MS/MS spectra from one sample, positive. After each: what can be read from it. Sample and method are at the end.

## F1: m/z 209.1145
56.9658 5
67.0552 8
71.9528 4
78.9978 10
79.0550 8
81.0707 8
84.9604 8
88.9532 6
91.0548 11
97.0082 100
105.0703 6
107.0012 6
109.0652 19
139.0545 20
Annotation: Best ion formula, uncertain: C10H18NaO3+. This spectrum alone may not be enough to confirm it. Much of the strong signal is not assigned to this ion. Elutes at 5.9 min.

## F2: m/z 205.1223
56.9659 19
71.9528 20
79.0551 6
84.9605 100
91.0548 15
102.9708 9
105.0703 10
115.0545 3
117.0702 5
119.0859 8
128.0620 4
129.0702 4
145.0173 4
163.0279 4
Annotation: Best ion formula, uncertain: C13H17O2+. This spectrum alone may not be enough to confirm it. Much of the strong signal is not assigned to this ion. Elutes at 6.0 min.

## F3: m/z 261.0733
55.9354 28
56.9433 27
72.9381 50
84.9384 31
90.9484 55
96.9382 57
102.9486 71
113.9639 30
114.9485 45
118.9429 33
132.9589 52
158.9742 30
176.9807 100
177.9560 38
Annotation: No confident match or formula. Elutes at 6.0 min.

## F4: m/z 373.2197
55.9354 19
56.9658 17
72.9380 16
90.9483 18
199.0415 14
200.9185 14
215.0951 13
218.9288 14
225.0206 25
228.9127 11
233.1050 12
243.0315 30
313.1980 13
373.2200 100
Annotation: Not annotated. Elutes at 6.1 min.

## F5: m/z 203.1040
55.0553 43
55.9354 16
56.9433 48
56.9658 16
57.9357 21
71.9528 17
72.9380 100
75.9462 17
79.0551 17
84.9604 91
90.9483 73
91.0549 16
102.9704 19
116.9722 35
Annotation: Composition C11H16NaO2+; not identified further. Another ion of the same compound would help confirm this. Much of the strong signal is not assigned to this ion. Elutes at 6.1 min.

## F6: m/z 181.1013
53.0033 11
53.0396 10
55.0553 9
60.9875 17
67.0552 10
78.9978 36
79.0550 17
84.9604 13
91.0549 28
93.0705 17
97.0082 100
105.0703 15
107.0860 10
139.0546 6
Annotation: Probably not a sample metabolite as such: calcium adduct ion, CaC8H17N2+. Elutes at 6.1 min.

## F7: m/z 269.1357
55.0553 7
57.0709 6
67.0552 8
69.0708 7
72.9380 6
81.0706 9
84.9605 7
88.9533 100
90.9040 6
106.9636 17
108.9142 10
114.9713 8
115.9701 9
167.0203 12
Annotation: Best ion formula, uncertain: C12H22NaO5+. This spectrum alone may not be enough to confirm it. Much of the strong signal is not assigned to this ion. Elutes at 6.1 min.

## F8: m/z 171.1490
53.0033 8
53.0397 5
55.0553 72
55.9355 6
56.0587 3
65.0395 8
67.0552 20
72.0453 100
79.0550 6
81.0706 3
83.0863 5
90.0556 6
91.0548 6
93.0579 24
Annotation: Tentatively 3-Cyclohexyl-1,1-dimethylurea, CN(C)C(=O)NC1CCCCC1 (C9H18N2O, [M+H]+). Elutes at 6.2 min.
Peak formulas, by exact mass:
  m/z 53.0033 C3HO+
  m/z 53.0397 C4H5+
  m/z 55.0553 C4H7+
  m/z 65.0395 C5H5+
  m/z 67.0552 C5H7+
  m/z 72.0453 C3H6NO+ (loss of C6H13N)
  m/z 79.0550 C6H7+ (loss of C3H12N2O)
  m/z 83.0863 C6H11+ (loss of C3H8N2O)
  m/z 91.0548 C7H7+ (loss of C2H12N2O)
  m/z 93.0579 C6H7N+•
Structure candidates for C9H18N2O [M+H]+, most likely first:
  3-Cyclohexyl-1,1-dimethylurea, CN(C)C(=O)NC1CCCCC1: 0.55
  something else: 0.45

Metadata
Organism or sample type: Desmonostoc muscorum
MS platform: Q Exactive Focus
Preparation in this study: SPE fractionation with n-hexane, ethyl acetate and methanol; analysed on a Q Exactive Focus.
Strain: LEGE 12446
Material: cyanobacterial biomass extract
Method: Q Exactive Focus
Title: Desmonostoc muscorum LEGE 12446
MassIVE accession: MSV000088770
